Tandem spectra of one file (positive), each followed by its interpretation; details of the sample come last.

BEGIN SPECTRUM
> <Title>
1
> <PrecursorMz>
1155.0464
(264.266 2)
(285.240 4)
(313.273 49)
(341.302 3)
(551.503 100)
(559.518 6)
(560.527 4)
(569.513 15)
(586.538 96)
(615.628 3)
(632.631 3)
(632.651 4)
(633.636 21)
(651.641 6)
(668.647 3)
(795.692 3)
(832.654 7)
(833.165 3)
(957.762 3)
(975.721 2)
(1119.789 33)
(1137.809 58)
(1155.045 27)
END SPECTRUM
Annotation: Ion formula C70H140NO10+; adduct and structure open. This ion alone may not settle the call. Some main peaks are unassigned, so the spectrum may be mixed. Eluted at 480 s.

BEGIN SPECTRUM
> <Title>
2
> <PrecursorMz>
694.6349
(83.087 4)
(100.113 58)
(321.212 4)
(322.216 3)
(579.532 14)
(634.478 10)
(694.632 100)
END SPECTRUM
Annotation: Small ions: 100.113 C6H14N+. Candidate ion formulas, none certain: C43H84NO5+ (71% of fragment height). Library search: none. Eluted at 482 s.

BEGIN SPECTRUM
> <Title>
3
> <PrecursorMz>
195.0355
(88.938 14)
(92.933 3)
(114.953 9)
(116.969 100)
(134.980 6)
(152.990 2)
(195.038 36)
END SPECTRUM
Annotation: Likely inorganic or metal-containing ion. Eluted at 493 s.

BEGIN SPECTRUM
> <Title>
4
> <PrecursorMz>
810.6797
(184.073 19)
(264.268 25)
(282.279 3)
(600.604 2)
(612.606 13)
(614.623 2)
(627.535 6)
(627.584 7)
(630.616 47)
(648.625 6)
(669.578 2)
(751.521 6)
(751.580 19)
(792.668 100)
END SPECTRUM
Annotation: Tentatively the lipid HexCer 42:2;O2 (C48H91NO8, [M+H]+). Eluted at 480 s.
Assigned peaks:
184.073 C9H12O4+•
264.268 C18H34N+
630.616 C42H80NO2+ loss of C6H12O6
792.668 C48H90NO7+ loss of H2O

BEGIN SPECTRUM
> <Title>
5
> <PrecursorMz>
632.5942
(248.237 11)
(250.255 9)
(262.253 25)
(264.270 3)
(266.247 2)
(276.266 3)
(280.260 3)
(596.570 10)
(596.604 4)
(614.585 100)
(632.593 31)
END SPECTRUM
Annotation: Likely formula C41H77NO3 ([M+H]+, ion C41H78NO3+). Class: Sphingolipids. Eluted at 479 s.
Assigned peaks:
248.237 C17H30N+
250.255 C17H32N+
262.253 C18H32N+
614.585 C41H76NO2+ loss of H2O
632.593 C41H78NO3+ (precursor)

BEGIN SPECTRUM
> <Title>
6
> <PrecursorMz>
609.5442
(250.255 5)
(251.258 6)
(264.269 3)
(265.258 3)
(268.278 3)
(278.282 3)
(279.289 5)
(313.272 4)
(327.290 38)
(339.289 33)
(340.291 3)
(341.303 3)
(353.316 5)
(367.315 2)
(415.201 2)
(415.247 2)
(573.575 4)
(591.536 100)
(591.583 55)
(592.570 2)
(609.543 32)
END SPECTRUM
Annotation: Tentative composition C38H73O5+. A better scan would help confirm this. Eluted at 494 s.
Assigned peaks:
327.290 C20H39O3+
339.289 C21H39O3+
591.536 C38H71O4+ loss of H2O
609.543 C38H73O5+ (precursor)

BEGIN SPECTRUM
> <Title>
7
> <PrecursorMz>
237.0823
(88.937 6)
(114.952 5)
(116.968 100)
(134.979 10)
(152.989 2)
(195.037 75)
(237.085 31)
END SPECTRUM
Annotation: Likely calcium adduct ion: CaC8H21O3S+. Eluted at 498 s.

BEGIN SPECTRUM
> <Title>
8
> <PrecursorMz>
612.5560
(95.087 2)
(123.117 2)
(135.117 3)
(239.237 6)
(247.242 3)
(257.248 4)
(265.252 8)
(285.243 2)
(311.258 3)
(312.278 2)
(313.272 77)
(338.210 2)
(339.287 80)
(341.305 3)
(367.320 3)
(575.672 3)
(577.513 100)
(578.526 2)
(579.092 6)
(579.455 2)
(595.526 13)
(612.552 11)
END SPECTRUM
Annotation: Ion formula C37H74NO5+; adduct and structure open. This ion alone may not settle the call. Eluted at 478 s.

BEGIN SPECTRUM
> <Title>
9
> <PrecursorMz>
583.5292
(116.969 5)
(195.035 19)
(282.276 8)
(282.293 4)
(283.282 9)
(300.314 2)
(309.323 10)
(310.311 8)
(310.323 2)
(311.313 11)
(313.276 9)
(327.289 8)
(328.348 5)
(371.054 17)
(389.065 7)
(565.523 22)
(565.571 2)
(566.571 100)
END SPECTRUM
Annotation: Ion formula C36H71O5+; adduct and structure open. Some main peaks are unassigned, so the spectrum may be mixed. Eluted at 486 s.

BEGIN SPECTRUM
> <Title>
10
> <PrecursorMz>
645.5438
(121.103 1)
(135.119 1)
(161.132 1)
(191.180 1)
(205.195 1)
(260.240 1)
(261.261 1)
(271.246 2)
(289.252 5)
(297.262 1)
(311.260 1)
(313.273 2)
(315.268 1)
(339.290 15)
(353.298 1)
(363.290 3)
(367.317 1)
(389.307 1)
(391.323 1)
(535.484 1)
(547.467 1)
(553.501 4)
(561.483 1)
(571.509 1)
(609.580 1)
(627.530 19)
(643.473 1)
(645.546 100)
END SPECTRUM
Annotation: Ion formula C41H73O5+; adduct and structure open. Eluted at 479 s.
Assigned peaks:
205.195 C15H25+
289.252 C20H33O+
311.260 C19H35O3+
313.273 C19H37O3+
315.268 C22H35O+
339.290 C21H39O3+
363.290 C23H39O3+
389.307 C25H41O3+
391.323 C25H43O3+
553.501 C38H65O2+ loss of C3H8O3
571.509 C38H67O3+ loss of C3H6O2
645.546 C41H73O5+ (precursor)

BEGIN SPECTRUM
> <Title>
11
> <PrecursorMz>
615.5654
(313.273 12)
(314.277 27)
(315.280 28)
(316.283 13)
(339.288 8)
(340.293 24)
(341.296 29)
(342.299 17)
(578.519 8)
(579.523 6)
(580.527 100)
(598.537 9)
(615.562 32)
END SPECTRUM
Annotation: Candidate ion formulas, none certain: C36H75N2O5+ (48% of fragment height). The first would be C36H71NO5 as [M+NH4]+. If C36H75N2O5+: assigned ions: 580.527 C36H70NO4+, 342.299 C20H40NO3+, 315.280 C21H35N2+, 313.273 C19H37O3+. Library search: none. Eluted at 481 s.

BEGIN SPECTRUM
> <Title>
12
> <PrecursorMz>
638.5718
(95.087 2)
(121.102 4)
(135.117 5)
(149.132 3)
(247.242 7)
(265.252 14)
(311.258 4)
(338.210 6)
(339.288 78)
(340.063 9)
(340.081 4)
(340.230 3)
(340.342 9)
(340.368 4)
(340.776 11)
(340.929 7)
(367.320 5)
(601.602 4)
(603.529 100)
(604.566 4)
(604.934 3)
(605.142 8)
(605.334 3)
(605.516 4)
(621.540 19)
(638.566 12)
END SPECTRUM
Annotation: Ion formula C39H76NO5+; adduct and structure open. A better scan would help confirm this. Eluted at 484 s.

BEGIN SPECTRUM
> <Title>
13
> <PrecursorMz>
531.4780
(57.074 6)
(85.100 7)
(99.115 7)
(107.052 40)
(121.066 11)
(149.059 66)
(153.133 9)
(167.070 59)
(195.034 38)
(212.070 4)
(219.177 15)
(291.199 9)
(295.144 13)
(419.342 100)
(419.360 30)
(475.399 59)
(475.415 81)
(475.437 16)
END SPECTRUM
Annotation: Tentative composition C35H63O3+. A better scan would help confirm this. Eluted at 496 s.

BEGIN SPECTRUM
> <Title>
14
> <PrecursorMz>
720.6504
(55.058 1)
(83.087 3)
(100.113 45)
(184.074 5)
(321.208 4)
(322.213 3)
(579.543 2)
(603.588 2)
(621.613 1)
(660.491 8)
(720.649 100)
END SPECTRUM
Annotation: Tentatively CCCCCCCCC=CCCCCCCCC(=O)OCC(COCCN(CC)CC)OC(=O)CCCCCCCC=CCCCCCCCC or a related isomer (C45H85NO5, [M+H]+). Eluted at 489 s.
Candidates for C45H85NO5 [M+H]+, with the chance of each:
CCCCCCCCC=CCCCCCCCC(=O)OCC(COCCN(CC)CC)OC(=O)CCCCCCCC=CCCCCCCCC, p=0.66
other, p=0.34
Assigned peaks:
83.087 C6H11+
100.113 C6H14N+
184.074 C9H12O4+•
321.208 C19H29O4+
603.588 C44H75+ loss of CH11NO5
720.649 C45H86NO5+ (precursor)

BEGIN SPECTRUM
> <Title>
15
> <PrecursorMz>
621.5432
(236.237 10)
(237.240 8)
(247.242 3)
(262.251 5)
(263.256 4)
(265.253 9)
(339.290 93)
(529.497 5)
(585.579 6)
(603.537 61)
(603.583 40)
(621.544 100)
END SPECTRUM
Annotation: Tentative composition C39H73O5+. Eluted at 486 s.
Assigned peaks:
265.253 C18H33O+
339.290 C21H39O3+
529.497 C36H65O2+ loss of C3H8O3
603.537 C39H71O4+ loss of H2O
621.544 C39H73O5+ (precursor)

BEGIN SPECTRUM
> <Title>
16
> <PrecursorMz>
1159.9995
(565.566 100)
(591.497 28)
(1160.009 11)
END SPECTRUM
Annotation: Tentative composition C70H136NaO10+. This ion alone may not settle the call. Some main peaks are unassigned, so the spectrum may be mixed. Eluted at 480 s.

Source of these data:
Organism or sample type: Homo sapiens
Sample: strain: Huh-7; method: positive mode QTOF; material: cultured liver cells
Title: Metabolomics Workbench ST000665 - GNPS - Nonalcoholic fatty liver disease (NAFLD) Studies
Keywords: Metabolomics Workbench, ST000665, MS analysis
